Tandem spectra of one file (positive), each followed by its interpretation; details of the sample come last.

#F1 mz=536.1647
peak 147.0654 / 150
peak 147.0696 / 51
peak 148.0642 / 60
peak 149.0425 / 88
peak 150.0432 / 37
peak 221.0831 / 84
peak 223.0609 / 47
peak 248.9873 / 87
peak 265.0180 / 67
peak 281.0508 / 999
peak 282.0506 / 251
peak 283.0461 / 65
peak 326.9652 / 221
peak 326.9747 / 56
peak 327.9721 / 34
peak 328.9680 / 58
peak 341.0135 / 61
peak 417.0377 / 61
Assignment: Likely siloxane background ion. Confidence 0.95. RT 1132 s. Collision energy 15.

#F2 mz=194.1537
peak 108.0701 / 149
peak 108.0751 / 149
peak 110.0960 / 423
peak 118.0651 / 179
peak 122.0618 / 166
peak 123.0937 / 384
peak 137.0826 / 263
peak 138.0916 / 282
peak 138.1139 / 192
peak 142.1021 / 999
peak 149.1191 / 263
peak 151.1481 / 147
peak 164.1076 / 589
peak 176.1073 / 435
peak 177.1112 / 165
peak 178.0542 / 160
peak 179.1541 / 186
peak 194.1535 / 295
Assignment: Tentative composition C12H20NO+. Some main peaks are unassigned, so the spectrum may be mixed. RT 1139 s. Collision energy 15.

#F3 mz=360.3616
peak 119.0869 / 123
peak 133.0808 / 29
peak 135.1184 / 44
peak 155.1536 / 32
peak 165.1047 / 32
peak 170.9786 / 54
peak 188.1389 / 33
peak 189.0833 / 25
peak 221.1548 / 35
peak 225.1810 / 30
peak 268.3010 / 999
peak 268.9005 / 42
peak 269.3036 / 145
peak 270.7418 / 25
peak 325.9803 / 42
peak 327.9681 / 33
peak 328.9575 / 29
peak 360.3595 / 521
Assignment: Tentatively Cetalkonium, CCCCCCCCCCCCCCCC[N+](C)(C)Cc1ccccc1 or a related isomer (C25H46N, [M]+). Class: Benzene and substituted derivatives. Confidence 0.58. RT 1151 s. Collision energy 15.
Peak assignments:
  119.0869 C9H11+
  268.3010 C18H38N+ loss of C7H8
  360.3595 C25H46N+ (precursor)
Possible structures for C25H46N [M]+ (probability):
  0.58 Cetalkonium, CCCCCCCCCCCCCCCC[N+](C)(C)Cc1ccccc1
  0.03 benzyl-diethyl-tetradecylazanium, CCCCCCCCCCCCCC[N+](CC)(CC)Cc1ccccc1
  0.39 none of these

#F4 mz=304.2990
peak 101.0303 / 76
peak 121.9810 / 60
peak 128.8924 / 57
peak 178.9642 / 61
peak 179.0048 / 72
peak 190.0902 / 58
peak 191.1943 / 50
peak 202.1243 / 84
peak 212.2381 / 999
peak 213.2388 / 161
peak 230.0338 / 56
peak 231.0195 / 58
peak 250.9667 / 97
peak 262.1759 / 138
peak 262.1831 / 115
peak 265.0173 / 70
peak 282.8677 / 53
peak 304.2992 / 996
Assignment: Tentatively Benzododecinium, CCCCCCCCCCCC[N+](C)(C)Cc1ccccc1 or a related isomer (C21H38N, [M]+). Class: Benzene and substituted derivatives. Confidence 0.58. RT 1165 s. Collision energy 15.
Peak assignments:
  212.2381 C14H30N+ loss of C7H8
  304.2992 C21H38N+ (precursor)
Possible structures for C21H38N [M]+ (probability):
  0.58 Benzododecinium, CCCCCCCCCCCC[N+](C)(C)Cc1ccccc1
  0.42 none of these

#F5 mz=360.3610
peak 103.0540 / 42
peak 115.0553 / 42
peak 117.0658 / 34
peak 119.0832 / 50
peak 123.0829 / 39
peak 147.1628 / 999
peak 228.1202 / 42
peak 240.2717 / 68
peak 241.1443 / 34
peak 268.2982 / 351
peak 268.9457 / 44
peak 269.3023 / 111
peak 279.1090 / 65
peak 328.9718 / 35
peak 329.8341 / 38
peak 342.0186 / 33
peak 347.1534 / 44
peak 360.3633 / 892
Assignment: Tentative composition C25H46N+. RT 1166 s. Collision energy 15.

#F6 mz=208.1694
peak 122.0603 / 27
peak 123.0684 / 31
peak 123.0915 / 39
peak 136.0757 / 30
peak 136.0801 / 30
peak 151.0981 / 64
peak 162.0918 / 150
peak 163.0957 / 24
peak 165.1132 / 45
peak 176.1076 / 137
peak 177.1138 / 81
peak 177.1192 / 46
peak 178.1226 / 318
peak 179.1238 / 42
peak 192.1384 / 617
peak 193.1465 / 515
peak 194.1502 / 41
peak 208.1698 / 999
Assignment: Tentative composition C13H22NO+. Confidence 0.57. RT 1171 s. Collision energy 15.
Peak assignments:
  122.0603 C7H8NO+ loss of C6H14
  136.0757 C8H10NO+ loss of C5H12
  178.1226 C11H16NO+ loss of C2H6
  192.1384 C12H18NO+ loss of CH4
  193.1465 C12H19NO+•
  208.1698 C13H22NO+ (precursor)
Possible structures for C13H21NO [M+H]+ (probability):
  0.13 CC(C)(C)c1ccc(O)c(C(C)(C)C)n1 (in silico)
  0.87 none of these

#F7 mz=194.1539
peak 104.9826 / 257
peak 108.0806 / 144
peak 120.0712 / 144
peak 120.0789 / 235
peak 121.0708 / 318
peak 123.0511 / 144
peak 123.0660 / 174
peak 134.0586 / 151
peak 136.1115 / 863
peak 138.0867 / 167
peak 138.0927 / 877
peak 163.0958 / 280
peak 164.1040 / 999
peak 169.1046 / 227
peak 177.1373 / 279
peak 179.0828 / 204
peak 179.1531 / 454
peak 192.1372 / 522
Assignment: Tentative composition C12H20NO+. Some main peaks are unassigned, so the spectrum may be mixed. RT 1181 s. Collision energy 15.

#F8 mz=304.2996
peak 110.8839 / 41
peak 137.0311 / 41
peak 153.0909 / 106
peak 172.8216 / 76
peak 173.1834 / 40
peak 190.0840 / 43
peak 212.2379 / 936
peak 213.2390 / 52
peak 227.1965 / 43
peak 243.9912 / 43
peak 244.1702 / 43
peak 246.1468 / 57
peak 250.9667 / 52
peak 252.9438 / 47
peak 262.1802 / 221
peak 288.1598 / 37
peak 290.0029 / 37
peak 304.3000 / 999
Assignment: Tentatively Benzododecinium, CCCCCCCCCCCC[N+](C)(C)Cc1ccccc1 or a related isomer (C21H38N, [M]+). Class: Benzene and substituted derivatives. Confidence 0.58. RT 1182 s. Collision energy 15.
Peak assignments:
  212.2379 C14H30N+ loss of C7H8
  304.3000 C21H38N+ (precursor)
Possible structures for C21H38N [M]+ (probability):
  0.58 Benzododecinium, CCCCCCCCCCCC[N+](C)(C)Cc1ccccc1
  0.42 none of these

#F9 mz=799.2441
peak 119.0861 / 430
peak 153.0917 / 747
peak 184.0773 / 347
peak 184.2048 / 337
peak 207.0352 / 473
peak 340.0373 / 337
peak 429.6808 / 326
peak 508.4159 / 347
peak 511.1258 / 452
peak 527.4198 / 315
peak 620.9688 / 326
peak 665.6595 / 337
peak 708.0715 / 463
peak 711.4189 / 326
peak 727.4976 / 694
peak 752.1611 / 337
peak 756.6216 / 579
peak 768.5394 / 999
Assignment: Fragments with one fitting formula: 119.0861 C9H11+. RT 1192 s. Collision energy 15.

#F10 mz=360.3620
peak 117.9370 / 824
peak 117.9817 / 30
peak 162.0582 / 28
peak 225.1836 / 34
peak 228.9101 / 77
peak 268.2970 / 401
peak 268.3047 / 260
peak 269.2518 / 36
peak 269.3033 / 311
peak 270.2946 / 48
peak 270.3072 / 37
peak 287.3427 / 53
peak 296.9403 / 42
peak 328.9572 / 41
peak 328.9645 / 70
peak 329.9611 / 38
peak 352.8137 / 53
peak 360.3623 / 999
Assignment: Composition C25H46N+; not identified further. This scan alone may not settle the call. Some main peaks are unassigned, so the spectrum may be mixed. RT 1200 s. Collision energy 15.

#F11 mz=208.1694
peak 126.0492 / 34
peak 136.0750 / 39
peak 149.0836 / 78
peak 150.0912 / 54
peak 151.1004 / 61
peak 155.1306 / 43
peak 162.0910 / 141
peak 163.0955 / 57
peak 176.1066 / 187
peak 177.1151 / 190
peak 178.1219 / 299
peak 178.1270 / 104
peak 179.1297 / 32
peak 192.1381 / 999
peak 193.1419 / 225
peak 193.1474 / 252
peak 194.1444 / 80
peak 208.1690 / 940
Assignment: Tentative composition C13H22NO+. Confidence 0.57. RT 1203 s. Collision energy 15.
Peak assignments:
  150.0912 C9H12NO+ loss of C4H10
  178.1219 C11H16NO+ loss of C2H6
  192.1381 C12H18NO+ loss of CH4
  193.1474 C12H19NO+•
  208.1690 C13H22NO+ (precursor)
Possible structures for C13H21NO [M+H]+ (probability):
  0.13 CC(C)(C)c1ccc(O)c(C(C)(C)C)n1 (in silico)
  0.87 none of these

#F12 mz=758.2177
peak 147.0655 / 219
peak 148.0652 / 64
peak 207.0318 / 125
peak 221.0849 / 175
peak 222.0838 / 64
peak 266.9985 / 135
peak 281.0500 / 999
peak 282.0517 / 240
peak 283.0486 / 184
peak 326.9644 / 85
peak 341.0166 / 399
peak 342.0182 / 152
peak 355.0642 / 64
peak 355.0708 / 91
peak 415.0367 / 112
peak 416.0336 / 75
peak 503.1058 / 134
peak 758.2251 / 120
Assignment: Likely siloxane background ion. Confidence 0.95. RT 1205 s. Collision energy 15.

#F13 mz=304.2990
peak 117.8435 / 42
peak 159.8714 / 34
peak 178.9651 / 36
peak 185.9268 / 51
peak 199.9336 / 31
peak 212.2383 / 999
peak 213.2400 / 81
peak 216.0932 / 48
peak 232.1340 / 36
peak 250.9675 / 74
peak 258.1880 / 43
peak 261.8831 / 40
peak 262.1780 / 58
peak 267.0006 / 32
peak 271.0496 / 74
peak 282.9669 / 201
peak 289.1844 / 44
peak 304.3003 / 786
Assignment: Tentatively Benzododecinium, CCCCCCCCCCCC[N+](C)(C)Cc1ccccc1 or a related isomer (C21H38N, [M]+). Class: Benzene and substituted derivatives. Confidence 0.58. RT 1214 s. Collision energy 15.
Peak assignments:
  212.2383 C14H30N+ loss of C7H8
  304.3003 C21H38N+ (precursor)
Possible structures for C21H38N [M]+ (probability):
  0.58 Benzododecinium, CCCCCCCCCCCC[N+](C)(C)Cc1ccccc1
  0.42 none of these

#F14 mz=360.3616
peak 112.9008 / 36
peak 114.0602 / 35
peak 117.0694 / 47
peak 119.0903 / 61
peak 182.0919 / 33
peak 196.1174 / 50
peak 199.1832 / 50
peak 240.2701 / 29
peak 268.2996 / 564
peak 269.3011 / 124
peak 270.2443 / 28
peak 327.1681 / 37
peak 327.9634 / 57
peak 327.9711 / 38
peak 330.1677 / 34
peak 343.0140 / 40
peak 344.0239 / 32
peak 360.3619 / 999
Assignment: Tentatively Cetalkonium, CCCCCCCCCCCCCCCC[N+](C)(C)Cc1ccccc1 or a related isomer (C25H46N, [M]+). Class: Benzene and substituted derivatives. Confidence 0.58. RT 1215 s. Collision energy 15.
Peak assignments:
  117.0694 C9H9+
  240.2701 C16H34N+
  268.2996 C18H38N+ loss of C7H8
  360.3619 C25H46N+ (precursor)
Possible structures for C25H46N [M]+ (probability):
  0.58 Cetalkonium, CCCCCCCCCCCCCCCC[N+](C)(C)Cc1ccccc1
  0.04 benzyl-diethyl-tetradecylazanium, CCCCCCCCCCCCCC[N+](CC)(CC)Cc1ccccc1
  0.38 none of these

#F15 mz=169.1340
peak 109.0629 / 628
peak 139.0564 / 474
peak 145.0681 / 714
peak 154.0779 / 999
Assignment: Tentative composition C9H17N2O+. This scan alone may not settle the call. Some main peaks are unassigned, so the spectrum may be mixed. RT 1221 s. Collision energy 15.

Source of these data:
Mass spectrometer: Waters SYNAPT G2-S
